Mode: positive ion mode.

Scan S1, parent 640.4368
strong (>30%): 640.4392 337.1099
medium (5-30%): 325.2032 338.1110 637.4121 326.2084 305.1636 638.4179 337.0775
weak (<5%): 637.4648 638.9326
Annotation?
Candidate ion formulas, none certain: C35H63NO7P+ 0.10. RT 8.7 min.

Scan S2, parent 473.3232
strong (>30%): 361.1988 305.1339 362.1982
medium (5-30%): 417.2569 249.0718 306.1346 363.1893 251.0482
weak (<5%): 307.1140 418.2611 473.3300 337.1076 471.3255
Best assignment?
Ion formula probably C29H46O3P+. A better scan would help confirm this. RT 9.3 min.

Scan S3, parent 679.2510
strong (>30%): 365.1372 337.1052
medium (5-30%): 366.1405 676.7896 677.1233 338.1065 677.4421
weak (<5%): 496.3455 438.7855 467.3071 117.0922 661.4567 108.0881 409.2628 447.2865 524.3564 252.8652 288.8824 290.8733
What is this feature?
No annotation. RT 11.3 min.

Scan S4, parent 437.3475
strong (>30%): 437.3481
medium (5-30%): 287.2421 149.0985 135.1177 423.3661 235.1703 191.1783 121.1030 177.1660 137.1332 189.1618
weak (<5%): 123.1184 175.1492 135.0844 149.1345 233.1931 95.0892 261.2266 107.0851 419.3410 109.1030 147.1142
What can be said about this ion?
Low-mass fragments fit 135.1177 C10H15+, 123.1184 C9H15+, 121.1030 C9H13+. RT 8.9 min.

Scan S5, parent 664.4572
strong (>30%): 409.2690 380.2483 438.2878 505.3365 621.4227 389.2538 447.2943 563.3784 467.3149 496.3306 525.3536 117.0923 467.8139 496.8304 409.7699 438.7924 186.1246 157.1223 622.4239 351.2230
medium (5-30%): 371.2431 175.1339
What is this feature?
Ion formula probably C42H64O4P+. The selected precursor is its M+1 isotope peak. RT 11.2 min.

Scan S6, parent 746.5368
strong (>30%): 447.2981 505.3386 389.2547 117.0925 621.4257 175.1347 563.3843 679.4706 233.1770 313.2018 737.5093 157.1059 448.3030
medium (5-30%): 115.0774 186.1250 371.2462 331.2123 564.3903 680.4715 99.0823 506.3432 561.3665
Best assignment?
Low-mass fragments fit 115.0774 C6H11O2+, 99.0823 C6H11O+. RT 9.4 min.

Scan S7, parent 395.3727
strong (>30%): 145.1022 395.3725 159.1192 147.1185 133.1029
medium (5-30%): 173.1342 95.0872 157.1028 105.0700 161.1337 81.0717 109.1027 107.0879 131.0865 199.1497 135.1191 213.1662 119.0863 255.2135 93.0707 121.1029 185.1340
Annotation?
Ion formula probably C29H47+. A better scan would help confirm this. RT 9.2 min.
Chance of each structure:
Ikshusterol, CCC(CCC(C)C1CCC2C3C(O)C=C4CC(O)CCC4(C)C3CCC12C)C(C)C as [M+H-2H2O]+, p=13%
Stigmast-4-ene-3,6-diol, CCC(CCC(C)C1CCC2C3CC(O)C4=CC(O)CCC4(C)C3CCC12C)C(C)C as [M+H-2H2O]+, p=3%
CCC(CCC(C)C1CCC2C3C=CC4=CC=CCC4(C)C3CCC12C)C(C)C as [M+H]+, p=3%
not listed, p=81%

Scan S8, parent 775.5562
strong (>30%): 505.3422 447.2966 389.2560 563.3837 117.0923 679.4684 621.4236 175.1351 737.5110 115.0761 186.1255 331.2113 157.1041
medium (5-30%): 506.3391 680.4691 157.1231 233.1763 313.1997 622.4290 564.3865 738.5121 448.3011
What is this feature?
No annotation. RT 9.6 min.

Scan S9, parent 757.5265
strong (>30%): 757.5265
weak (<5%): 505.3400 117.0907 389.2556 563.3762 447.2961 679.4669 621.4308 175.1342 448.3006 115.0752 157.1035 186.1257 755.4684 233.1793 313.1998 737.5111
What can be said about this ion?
Ion formula probably C42H75N2NaO6P+. Another ion of the same compound would help confirm this. RT 9.4 min.

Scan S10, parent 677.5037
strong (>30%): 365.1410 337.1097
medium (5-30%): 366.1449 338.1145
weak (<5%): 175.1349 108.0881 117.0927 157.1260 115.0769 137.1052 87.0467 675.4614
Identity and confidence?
Ion formula probably C37H70N2NaO7+. A better scan would help confirm this. RT 9.0 min.

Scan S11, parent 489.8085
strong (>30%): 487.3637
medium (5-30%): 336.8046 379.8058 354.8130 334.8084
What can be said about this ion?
Likely inorganic or metal-containing ion. RT 10.5 min.

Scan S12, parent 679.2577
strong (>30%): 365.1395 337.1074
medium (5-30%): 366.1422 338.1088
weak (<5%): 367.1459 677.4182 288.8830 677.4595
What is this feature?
Candidate ion formulas, none certain: C33H43O15+ 0.27. RT 10.2 min.

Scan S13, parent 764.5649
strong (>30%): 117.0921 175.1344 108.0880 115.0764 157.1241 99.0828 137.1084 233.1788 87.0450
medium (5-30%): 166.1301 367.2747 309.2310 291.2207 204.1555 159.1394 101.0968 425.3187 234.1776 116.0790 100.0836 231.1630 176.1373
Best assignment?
A weak lead: PC O-36:6, C44H78NO7P, [M+H]+. A better scan would help confirm this. RT 9.6 min.

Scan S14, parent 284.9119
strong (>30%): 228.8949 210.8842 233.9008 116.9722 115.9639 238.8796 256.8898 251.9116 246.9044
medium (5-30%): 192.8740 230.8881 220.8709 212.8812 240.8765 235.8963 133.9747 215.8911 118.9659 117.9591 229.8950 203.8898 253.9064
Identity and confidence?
Likely inorganic or metal-containing ion. RT 11.0 min.

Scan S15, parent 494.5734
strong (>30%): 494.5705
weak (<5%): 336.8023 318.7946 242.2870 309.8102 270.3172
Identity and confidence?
Likely inorganic or metal-containing ion. A better scan would help confirm this. RT 9.6 min.

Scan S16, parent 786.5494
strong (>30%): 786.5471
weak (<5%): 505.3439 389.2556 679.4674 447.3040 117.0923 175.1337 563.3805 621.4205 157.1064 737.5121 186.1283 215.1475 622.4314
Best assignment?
A weak lead: PC O-36:6, C44H78NO7P, [M+Na]+. Another ion of the same compound would help confirm this. RT 9.6 min.

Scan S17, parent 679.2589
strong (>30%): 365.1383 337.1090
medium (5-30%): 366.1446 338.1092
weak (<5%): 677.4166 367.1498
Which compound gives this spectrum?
Candidate ion formulas, none certain: C33H43O15+ 0.32. RT 9.6 min.

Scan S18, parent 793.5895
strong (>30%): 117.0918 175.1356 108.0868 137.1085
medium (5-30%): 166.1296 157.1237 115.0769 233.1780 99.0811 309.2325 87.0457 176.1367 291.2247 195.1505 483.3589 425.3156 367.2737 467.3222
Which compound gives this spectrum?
Low-mass fragments fit 137.1085 C8H13N2+, 87.0457 C4H7O2+. RT 9.7 min.

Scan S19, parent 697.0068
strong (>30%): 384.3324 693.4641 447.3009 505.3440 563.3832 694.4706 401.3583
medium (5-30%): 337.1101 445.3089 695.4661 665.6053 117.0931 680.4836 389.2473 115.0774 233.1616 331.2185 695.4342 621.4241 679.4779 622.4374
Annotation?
Low-mass fragments fit 117.0931 C6H13O2+, 115.0774 C6H11O2+. RT 9.0 min.

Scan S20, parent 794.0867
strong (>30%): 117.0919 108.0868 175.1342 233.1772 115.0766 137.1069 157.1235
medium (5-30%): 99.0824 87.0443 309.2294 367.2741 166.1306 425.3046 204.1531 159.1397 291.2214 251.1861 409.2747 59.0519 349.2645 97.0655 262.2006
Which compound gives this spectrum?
Low-mass fragments fit 99.0824 C6H11O+, 87.0443 C4H7O2+. RT 9.8 min.

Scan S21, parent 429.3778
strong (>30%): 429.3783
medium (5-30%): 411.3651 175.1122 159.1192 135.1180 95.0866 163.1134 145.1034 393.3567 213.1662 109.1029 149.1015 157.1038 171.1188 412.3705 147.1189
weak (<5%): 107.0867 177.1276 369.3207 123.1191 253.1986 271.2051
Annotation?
Likely formula C29H48O2 ([M+H]+, ion C29H49O2+). Likely class: Steroids and steroid derivatives. A better scan would help confirm this. RT 9.4 min.
Chance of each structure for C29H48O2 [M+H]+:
CCC(CCC(C)C1CCC2C3C(=O)C=C4CC(O)CCC4(C)C3CCC12C)C(C)C, p=27%
CCC(CCC(C)C1CCC2C3C(C=O)=C4CC(O)CCC4(C)C3CCC12C)C(C)C, p=8%
Stigmastane-3,6-dione, CCC(CCC(C)C1CCC2C3CC(=O)C4CC(=O)CCC4(C)C3CCC12C)C(C)C, p=4%
CCC(CCC(C)C1CCC2C3C(=O)C(=O)C4CCCCC4(C)C3CCC12C)C(C)C, p=3%
not listed, p=58%

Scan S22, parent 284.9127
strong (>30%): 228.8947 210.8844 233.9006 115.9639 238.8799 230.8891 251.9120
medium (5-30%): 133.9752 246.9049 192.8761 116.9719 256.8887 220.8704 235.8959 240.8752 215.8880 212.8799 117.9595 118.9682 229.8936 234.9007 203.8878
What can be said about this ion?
Likely inorganic or metal-containing ion. RT 10.4 min.

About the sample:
Sample origin: Homo sapiens
Acquired on: maXis
Preparation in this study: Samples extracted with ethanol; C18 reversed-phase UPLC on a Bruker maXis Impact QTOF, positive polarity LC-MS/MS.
This injection: material: skin swab; method: C18 RP-UPLC maXis Impact positive mode; clinical group: healthy late preterm infant
Accession: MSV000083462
